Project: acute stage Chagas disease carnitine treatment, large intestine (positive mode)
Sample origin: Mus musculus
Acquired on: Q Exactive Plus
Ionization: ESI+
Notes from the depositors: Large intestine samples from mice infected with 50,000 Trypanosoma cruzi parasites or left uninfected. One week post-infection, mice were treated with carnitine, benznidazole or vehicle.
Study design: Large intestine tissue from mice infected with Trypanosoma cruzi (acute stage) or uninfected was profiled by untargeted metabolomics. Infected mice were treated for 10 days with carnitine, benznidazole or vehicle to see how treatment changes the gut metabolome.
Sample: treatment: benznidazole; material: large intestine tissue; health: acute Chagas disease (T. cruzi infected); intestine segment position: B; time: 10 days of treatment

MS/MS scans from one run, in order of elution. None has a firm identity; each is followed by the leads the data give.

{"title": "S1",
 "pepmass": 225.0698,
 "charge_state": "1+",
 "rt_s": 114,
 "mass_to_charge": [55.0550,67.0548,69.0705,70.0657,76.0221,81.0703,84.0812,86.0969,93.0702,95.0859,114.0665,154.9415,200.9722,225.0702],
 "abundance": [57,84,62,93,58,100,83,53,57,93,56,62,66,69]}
By mass alone: 95.0859 C7H11+, 93.0702 C7H9+, 84.0812 C5H10N+, 81.0703 C6H9+, 70.0657 C4H8N+, 69.0705 C5H9+, 67.0548 C5H7+, 55.0550 C4H7+. Possible markers: 84.0812 (lysine or pipecolate immonium), 70.0657 (proline immonium). Ranked ion formulas (unconfirmed): C10H13N2O2S+ (72% of fragment height). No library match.

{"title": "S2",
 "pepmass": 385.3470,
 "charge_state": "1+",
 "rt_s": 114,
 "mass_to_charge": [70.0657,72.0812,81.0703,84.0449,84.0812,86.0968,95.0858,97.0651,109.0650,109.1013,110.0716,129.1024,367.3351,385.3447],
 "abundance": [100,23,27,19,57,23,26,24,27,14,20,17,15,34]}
By mass alone: 109.1013 C8H13+, 97.0651 C6H9O+, 95.0858 C7H11+, 86.0968 C5H12N+, 84.0812 C5H10N+, 84.0449 C4H6NO+, 81.0703 C6H9+, 72.0812 C4H10N+, 70.0657 C4H8N+. Possible markers: 86.0968 (leucine or isoleucine immonium), 84.0812 (lysine or pipecolate immonium), 84.0449 (glutamate or glutamine fragment). Formula: undetermined. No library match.

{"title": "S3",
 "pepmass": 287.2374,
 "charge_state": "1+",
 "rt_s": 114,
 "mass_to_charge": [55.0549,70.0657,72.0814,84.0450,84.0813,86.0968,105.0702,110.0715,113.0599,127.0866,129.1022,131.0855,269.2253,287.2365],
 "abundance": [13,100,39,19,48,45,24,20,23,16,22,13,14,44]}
By mass alone: 131.0855 C10H11+, 105.0702 C8H9+, 86.0968 C5H12N+, 84.0813 C5H10N+, 84.0450 C4H6NO+, 72.0814 C4H10N+, 70.0657 C4H8N+, 55.0549 C4H7+. Possible markers: 86.0968 (leucine or isoleucine immonium), 84.0813 (lysine or pipecolate immonium), 84.0450 (glutamate or glutamine fragment). Formula: undetermined. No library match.

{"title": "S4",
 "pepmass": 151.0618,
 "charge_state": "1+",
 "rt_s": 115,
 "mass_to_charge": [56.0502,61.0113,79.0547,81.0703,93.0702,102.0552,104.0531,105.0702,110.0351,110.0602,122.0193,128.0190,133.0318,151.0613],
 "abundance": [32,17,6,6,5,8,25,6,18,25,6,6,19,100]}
The ion is C6H7N4O+.

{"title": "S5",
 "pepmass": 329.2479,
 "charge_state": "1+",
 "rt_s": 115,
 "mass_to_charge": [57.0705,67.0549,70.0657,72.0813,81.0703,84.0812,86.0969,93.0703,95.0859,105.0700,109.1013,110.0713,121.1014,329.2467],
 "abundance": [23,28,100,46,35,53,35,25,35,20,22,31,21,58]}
By mass alone: 121.1014 C9H13+, 110.0713 C5H8N3+, 109.1013 C8H13+, 105.0700 C8H9+, 95.0859 C7H11+, 93.0703 C7H9+, 86.0969 C5H12N+, 84.0812 C5H10N+, 81.0703 C6H9+, 72.0813 C4H10N+, 70.0657 C4H8N+, 67.0549 C5H7+, 57.0705 C4H9+. Possible markers: 110.0713 (histidine immonium), 86.0969 (leucine or isoleucine immonium), 84.0812 (lysine or pipecolate immonium). Formula: undetermined. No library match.

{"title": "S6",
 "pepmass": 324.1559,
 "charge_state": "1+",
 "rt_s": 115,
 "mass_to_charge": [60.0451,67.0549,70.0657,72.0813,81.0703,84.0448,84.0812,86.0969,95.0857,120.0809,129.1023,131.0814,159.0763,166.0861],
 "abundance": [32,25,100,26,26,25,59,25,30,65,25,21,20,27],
 "ion": ["C2H6NO+","C5H7+","C4H8N+","C4H10N+","C6H9+","C4H6NO+","C5H10N+","C5H12N+","C7H11+","C8H10N+","C6H13N2O+","C5H11N2O2+","C6H11N2O3+","C9H12NO2+"]}
Likely formula C15H21N3O5 ([M+H]+, ion C15H22N3O5+). Likely class: Polypeptides. Confidence 0.99.
Candidates for C15H21N3O5 [M+H]+, with the chance of each: 29% Ala-Ser-Phe, CC(N)C(=O)NC(CO)C(=O)NC(Cc1ccccc1)C(=O)O; 8% Ser-Ala-Phe, CC(NC(=O)C(N)CO)C(=O)NC(Cc1ccccc1)C(=O)O; 63% not listed

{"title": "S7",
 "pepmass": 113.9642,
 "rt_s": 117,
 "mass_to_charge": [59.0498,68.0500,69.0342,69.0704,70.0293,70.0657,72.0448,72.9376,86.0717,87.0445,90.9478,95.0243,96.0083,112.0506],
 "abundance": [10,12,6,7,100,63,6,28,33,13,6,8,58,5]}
Formula: undetermined. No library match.

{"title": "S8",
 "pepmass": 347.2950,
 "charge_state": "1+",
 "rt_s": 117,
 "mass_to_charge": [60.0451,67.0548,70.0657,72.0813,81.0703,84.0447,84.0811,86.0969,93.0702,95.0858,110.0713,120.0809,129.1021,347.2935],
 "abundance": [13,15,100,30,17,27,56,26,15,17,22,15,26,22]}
By mass alone: 120.0809 C8H10N+, 110.0713 C5H8N3+, 95.0858 C7H11+, 93.0702 C7H9+, 86.0969 C5H12N+, 84.0811 C5H10N+, 84.0447 C4H6NO+, 81.0703 C6H9+, 72.0813 C4H10N+, 70.0657 C4H8N+, 67.0548 C5H7+, 60.0451 C2H6NO+. Possible markers: 120.0809 (phenylalanine immonium), 110.0713 (histidine immonium), 86.0969 (leucine or isoleucine immonium). Formula: undetermined. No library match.

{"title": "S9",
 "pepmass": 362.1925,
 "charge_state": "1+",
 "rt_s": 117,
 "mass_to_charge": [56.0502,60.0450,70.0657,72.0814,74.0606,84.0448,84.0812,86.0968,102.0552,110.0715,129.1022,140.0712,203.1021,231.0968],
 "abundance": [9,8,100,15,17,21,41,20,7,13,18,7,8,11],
 "ion": ["C3H6N+","C2H6NO+","C4H8N+","C4H10N+","C3H8NO+","C4H6NO+","C5H10N+","C5H12N+","C4H8NO2+","C5H8N3+","C6H13N2O+","C7H10NO2+","C8H15N2O4+","C9H15N2O5+"]}
Ion formula probably C15H28N3O7+. Confidence 0.69.

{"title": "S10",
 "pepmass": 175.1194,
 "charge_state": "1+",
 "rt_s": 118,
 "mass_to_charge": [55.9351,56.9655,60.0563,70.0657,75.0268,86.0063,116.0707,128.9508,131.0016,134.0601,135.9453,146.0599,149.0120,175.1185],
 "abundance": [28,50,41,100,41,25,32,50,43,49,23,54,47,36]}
Tentatively Arginine, NC(N)=NCCCC(N)C(=O)O or a related isomer (C6H14N4O2, [M+H]+). Much of the strong signal is not assigned to this ion.

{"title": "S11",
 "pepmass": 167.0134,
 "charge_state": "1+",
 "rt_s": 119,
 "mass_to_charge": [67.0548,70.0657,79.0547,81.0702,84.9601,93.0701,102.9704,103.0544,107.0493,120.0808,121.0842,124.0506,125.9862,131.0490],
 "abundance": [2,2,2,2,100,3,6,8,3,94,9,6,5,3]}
Probably not a sample metabolite as such: calcium adduct ion, CaC5H7N2O2+. This scan alone may not settle the call. Confidence 0.82.

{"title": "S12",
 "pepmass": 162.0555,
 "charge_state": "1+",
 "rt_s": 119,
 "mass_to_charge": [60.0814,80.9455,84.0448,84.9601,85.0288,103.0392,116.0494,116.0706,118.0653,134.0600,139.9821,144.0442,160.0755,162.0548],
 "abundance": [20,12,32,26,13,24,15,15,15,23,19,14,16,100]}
Ion formula probably C9H8NO2+.

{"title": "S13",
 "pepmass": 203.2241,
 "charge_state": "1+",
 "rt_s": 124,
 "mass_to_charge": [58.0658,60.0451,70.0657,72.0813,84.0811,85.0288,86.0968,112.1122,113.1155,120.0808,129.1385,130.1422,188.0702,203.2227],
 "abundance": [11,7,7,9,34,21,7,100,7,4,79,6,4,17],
 "ion": ["C3H8N+","","C4H8N+","C4H10N+","C5H10N+","","C5H12N+","","","","C7H17N2+","","","C10H27N4+ precursor"]}
The ion is C10H27N4+. Likely class: Organonitrogen compounds. Confidence 0.99.

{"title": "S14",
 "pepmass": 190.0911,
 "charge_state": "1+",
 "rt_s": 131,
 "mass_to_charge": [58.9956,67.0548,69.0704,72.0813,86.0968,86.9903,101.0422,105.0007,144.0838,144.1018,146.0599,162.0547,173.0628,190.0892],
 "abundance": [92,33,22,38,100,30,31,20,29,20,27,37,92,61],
 "ion": ["C2H3S+","C5H7+","C5H9+","C4H10N+","C5H12N+","C3H3OS+","C5H9S+","C3H5O2S+","C7H14NS+","C7H14NO2+","","","C8H13O2S+","C8H16NO2S+ precursor"]}
Likely formula C8H15NO2S ([M+H]+, ion C8H16NO2S+). Confidence 0.85.

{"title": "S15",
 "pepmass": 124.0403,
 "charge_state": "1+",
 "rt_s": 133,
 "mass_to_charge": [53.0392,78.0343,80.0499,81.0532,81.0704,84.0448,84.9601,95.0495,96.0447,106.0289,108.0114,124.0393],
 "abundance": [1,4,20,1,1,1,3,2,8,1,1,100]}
Neutral losses: CO to 96.0447, CO2 to 80.0499, CH2O2 to 78.0343. By mass alone: 96.0447 C5H6NO+, 80.0499 C5H6N+, 78.0343 C5H4N+. Formula: undetermined. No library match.

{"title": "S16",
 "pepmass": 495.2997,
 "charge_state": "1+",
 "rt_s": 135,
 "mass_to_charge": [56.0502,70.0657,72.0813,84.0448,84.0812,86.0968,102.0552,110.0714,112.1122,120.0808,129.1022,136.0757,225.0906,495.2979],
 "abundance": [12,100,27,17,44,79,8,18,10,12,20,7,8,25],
 "ion": ["C3H6N+","C4H8N+","C4H10N+","C4H6NO+","C5H10N+","C5H12N+","C4H8NO2+","C5H8N3+","C7H14N+","C8H10N+","C6H13N2O+","C8H10NO+","C15H13O2+","C28H39N4O4+ precursor"]}
Ion formula probably C28H39N4O4+. Confidence 0.80.

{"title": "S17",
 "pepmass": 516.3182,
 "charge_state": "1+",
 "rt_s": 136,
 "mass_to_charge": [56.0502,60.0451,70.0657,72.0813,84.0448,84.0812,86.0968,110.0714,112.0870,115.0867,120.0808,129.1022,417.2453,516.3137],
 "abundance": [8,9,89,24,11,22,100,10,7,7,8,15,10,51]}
By mass alone: 120.0808 C8H10N+, 115.0867 C5H11N2O+, 112.0870 C5H10N3+, 110.0714 C5H8N3+, 86.0968 C5H12N+, 84.0812 C5H10N+, 84.0448 C4H6NO+, 72.0813 C4H10N+, 70.0657 C4H8N+, 60.0451 C2H6NO+, 56.0502 C3H6N+. Possible markers: 86.0968 (leucine or isoleucine immonium), 84.0812 (lysine or pipecolate immonium), 70.0657 (proline immonium). Ranked ion formulas (unconfirmed): C27H42N5O5+ (90% of fragment height). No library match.

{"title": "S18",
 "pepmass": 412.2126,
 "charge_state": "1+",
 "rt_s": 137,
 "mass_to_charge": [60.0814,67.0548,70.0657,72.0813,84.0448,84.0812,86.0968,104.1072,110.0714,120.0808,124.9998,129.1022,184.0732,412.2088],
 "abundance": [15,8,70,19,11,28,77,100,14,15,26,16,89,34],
 "ion": ["C3H10N+","C5H7+","C4H8N+","C4H10N+","C4H6NO+","C5H10N+","C5H12N+","C5H14NO+","","C8H10N+","C2H6O4P+","","C5H15NO4P+","C17H35NO8P+ precursor"]}
Ion formula probably C17H35NO8P+. Confidence 0.53.

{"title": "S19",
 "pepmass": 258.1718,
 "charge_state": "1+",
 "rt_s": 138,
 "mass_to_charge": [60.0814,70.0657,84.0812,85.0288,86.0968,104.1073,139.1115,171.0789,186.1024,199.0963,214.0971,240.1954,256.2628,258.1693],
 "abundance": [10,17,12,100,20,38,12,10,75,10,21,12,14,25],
 "ion": ["C3H10N+","C4H8N+","C5H10N+","C4H5O2+","C5H12N+","C5H14NO+","C9H15O+","","","C10H15O4+","","","","C13H24NO4+ precursor"]}
Likely formula C13H23NO4 ([M+H]+, ion C13H24NO4+). Confidence 0.74.

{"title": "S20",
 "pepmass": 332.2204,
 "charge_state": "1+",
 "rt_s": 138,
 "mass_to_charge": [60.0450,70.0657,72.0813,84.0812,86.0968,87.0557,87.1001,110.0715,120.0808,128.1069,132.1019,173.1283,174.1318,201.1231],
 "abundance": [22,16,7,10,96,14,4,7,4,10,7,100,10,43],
 "ion": ["C2H6NO+","C4H8N+","C4H10N+","C5H10N+","C5H12N+","C3H7N2O+","","C5H8N3+","","C7H14NO+","C6H14NO2+","C8H17N2O2+","","C9H17N2O3+"]}
Tentatively Ser-Ile-Leu, CCC(C)C(NC(=O)C(N)CO)C(=O)NC(CC(C)C)C(=O)O or a related isomer (C15H29N3O5, [M+H]+). Likely class: Carboxylic acids and derivatives. Confidence 0.51.
Candidates for C15H29N3O5 [M+H]+, with the chance of each: 16% Ser-Ile-Ile, CCC(C)C(NC(=O)C(NC(=O)C(N)CO)C(C)CC)C(=O)O; 10% Ser-Ile-Leu, CCC(C)C(NC(=O)C(N)CO)C(=O)NC(CC(C)C)C(=O)O; 4% Ser-Leu-Leu, CC(C)CC(NC(=O)C(CC(C)C)NC(=O)C(N)CO)C(=O)O; 4% Ser-Leu-Ile, CCC(C)C(NC(=O)C(CC(C)C)NC(=O)C(N)CO)C(=O)O; 66% not listed

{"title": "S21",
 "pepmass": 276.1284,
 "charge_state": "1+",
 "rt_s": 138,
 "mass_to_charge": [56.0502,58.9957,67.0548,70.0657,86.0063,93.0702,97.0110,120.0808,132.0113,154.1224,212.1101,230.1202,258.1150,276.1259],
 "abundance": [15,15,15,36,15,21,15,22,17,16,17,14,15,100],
 "ion": ["C3H6N+","C2H3S+","C5H7+","C4H8N+","C3H4NS+","C7H9+","C5H5S+","C8H10N+","C4H6NO2S+","C9H16NO+","C11H18NOS+","C11H20NO2S+","C12H20NO3S+","C12H22NO4S+ precursor"]}
Tentatively 2-(7-carboxyheptyl)-1,3-thiazolidine-4-carboxylic acid, O=C(O)CCCCCCCC1NC(C(=O)O)CS1 (C12H21NO4S, [M+H]+). Confidence 0.69.
Candidates for C12H21NO4S [M+H]+, with the chance of each: 69% 2-(7-carboxyheptyl)-1,3-thiazolidine-4-carboxylic acid, O=C(O)CCCCCCCC1NC(C(=O)O)CS1; 31% not listed

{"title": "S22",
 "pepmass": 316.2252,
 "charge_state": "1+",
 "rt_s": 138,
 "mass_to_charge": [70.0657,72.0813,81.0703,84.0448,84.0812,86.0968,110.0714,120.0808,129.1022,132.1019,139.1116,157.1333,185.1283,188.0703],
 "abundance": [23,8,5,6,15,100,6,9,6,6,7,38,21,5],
 "ion": ["C4H8N+","C4H10N+","C6H9+","C4H6NO+","C5H10N+","C5H12N+","C5H8N3+","C8H10N+","C6H13N2O+","C6H14NO2+","C9H15O+","C8H17N2O+","C9H17N2O2+",""]}
Tentatively Ala-Leu-Ile, CCC(C)C(NC(=O)C(CC(C)C)NC(=O)C(C)N)C(=O)O or a related isomer (C15H29N3O4, [M+H]+). Confidence 0.51.

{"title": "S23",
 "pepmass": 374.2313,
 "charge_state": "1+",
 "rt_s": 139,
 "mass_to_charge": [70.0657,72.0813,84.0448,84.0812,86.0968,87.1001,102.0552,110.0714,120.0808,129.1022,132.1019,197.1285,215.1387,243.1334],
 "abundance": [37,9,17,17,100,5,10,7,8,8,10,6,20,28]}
By mass alone: 120.0808 C8H10N+, 110.0714 C5H8N3+, 102.0552 C4H8NO2+, 86.0968 C5H12N+, 84.0812 C5H10N+, 84.0448 C4H6NO+, 72.0813 C4H10N+, 70.0657 C4H8N+. Possible markers: 86.0968 (leucine or isoleucine immonium), 84.0812 (lysine or pipecolate immonium), 84.0448 (glutamate or glutamine fragment). Formula: undetermined. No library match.

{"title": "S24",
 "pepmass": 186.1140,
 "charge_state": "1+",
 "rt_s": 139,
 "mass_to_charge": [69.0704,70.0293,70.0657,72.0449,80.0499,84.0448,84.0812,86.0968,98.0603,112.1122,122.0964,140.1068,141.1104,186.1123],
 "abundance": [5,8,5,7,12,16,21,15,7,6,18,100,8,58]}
By mass alone: 122.0964 C8H12N+, 112.1122 C7H14N+, 98.0603 C5H8NO+, 86.0968 C5H12N+, 84.0812 C5H10N+, 84.0448 C4H6NO+, 80.0499 C5H6N+, 72.0449 C3H6NO+, 70.0657 C4H8N+, 70.0293 C3H4NO+, 69.0704 C5H9+. Possible markers: 86.0968 (leucine or isoleucine immonium), 84.0812 (lysine or pipecolate immonium), 84.0448 (glutamate or glutamine fragment). Formula: undetermined. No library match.

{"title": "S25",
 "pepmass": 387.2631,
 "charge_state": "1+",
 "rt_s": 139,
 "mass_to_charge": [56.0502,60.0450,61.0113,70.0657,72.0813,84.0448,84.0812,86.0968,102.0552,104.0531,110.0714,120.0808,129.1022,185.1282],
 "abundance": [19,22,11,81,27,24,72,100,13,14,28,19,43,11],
 "ion": ["C3H6N+","C2H6NO+","","C4H8N+","C4H10N+","C4H6NO+","C5H10N+","C5H12N+","C4H8NO2+","","C5H8N3+","C8H10N+","C6H13N2O+","C9H17N2O2+"]}
Likely formula C18H34N4O5 ([M+H]+, ion C18H35N4O5+). Confidence 0.88.
Candidates for C18H34N4O5 [M+H]+, with the chance of each: 9% CCC(C)C(N)C(=O)NC(C)C(=O)NC(C)C(=O)NC(C(=O)O)C(C)CC; 6% CCC(C)C(NC(=O)C(NC(=O)C(C)NC(=O)C(C)N)C(C)CC)C(=O)O; 3% CCC(C)C(NC(=O)C(C)NC(=O)C(C)NC(=O)C(N)CC(C)C)C(=O)O (in silico); 82% not listed

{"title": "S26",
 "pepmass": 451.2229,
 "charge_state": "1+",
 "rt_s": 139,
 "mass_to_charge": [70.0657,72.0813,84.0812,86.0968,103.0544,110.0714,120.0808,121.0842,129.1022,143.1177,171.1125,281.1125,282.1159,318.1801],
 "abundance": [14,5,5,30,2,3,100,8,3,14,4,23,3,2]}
By mass alone: 120.0808 C8H10N+, 86.0968 C5H12N+, 84.0812 C5H10N+, 70.0657 C4H8N+. Possible markers: 120.0808 (phenylalanine immonium), 86.0968 (leucine or isoleucine immonium). Formula: undetermined. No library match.

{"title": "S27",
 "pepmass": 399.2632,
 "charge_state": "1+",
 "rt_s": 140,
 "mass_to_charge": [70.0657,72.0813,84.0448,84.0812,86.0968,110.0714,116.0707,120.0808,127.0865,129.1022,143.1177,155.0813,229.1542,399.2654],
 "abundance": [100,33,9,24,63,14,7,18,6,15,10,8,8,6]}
By mass alone: 120.0808 C8H10N+, 116.0707 C5H10NO2+, 110.0714 C5H8N3+, 86.0968 C5H12N+, 84.0812 C5H10N+, 84.0448 C4H6NO+, 72.0813 C4H10N+, 70.0657 C4H8N+. Possible markers: 120.0808 (phenylalanine immonium), 84.0812 (lysine or pipecolate immonium), 70.0657 (proline immonium). Ranked ion formulas (unconfirmed): C24H35N2O3+ (89% of fragment height). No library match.

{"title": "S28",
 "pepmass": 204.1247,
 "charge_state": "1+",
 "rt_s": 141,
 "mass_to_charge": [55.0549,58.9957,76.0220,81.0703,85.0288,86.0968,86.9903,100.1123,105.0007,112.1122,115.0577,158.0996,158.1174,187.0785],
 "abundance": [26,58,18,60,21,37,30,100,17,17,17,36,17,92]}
Ion formula probably C9H18NO4+.

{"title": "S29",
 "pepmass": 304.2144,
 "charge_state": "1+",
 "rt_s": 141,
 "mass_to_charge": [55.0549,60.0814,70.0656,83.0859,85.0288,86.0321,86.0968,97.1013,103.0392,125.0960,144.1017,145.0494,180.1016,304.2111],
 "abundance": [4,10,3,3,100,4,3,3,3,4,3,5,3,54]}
By mass alone: 85.0288 C4H5O2+, 60.0814 C3H10N+. Possible markers: 85.0288 (the acylcarnitine marker). Formula: undetermined. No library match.
